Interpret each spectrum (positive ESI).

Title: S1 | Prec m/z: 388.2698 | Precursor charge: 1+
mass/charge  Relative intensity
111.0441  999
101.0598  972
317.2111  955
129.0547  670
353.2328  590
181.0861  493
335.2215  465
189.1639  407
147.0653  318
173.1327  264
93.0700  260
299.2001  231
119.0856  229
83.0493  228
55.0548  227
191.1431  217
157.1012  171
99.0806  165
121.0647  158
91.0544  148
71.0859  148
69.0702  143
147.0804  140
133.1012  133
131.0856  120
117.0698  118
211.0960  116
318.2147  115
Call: [M+NH4]+ of C20H34O6; best candidate, uncertain: 6-keto-PGF1a, CCCCCC(O)C=CC1C(O)CC(O)C1CC(=O)CCCCC(=O)O. It comes off at 3.9 min.
Ranked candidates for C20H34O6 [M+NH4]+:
  6-keto-PGF1a, CCCCCC(O)C=CC1C(O)CC(O)C1CC(=O)CCCCC(=O)O: 0.60
  CCCCCC(O)C=CC1C(O)CC2OC(C(O)CCCC(=O)O)CC21: 0.05
  CCCCCC=CCC(O)C=CC(O)C1CC(O)C(CCCC(=O)O)O1: 0.04
  not listed: 0.31
Peaks:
  m/z 353.2328 C20H33O5+ loss of H2O + NH3
  m/z 335.2215 C20H31O4+ loss of 2 H2O + NH3
  m/z 317.2111 C20H29O3+ loss of H9NO3
  m/z 299.2001 C20H27O2+ loss of H11NO4
  m/z 211.0960 C11H15O4+
  m/z 191.1431 C13H19O+
  m/z 189.1639 C14H21+
  m/z 181.0861 C10H13O3+
  m/z 173.1327 C13H17+
  m/z 157.1012 C12H13+
  m/z 147.0804 C10H11O+
  m/z 147.0653 C6H11O4+
  m/z 133.1012 C10H13+
  m/z 131.0856 C10H11+
  m/z 129.0547 C6H9O3+
  m/z 121.0647 C8H9O+
  m/z 119.0856 C9H11+
  m/z 117.0698 C9H9+
  m/z 111.0441 C6H7O2+
  m/z 101.0598 C5H9O2+
  m/z 99.0806 C6H11O+
  m/z 93.0700 C7H9+
  m/z 91.0544 C7H7+
  m/z 83.0493 C5H7O+
  m/z 71.0859 C5H11+
  m/z 69.0702 C5H9+
  m/z 55.0548 C4H7+

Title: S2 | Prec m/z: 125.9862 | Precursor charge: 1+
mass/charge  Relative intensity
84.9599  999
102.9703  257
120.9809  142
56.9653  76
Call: Reads as calcium adduct ion (CaC3H4NO2+). It comes off at 3.9 min.

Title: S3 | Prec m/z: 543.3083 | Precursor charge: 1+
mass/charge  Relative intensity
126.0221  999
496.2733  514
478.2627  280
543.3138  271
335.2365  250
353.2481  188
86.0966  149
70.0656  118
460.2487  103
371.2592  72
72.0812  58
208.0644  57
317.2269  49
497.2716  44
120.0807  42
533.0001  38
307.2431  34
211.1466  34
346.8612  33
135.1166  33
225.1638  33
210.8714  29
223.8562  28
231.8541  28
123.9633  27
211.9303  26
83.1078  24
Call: By mass alone: 86.0966 C5H12N+, 72.0812 C4H10N+, 70.0656 C4H8N+. Ranked ion formulas (unconfirmed): C27H47N2O7S+ 0.12. It comes off at 3.9 min.
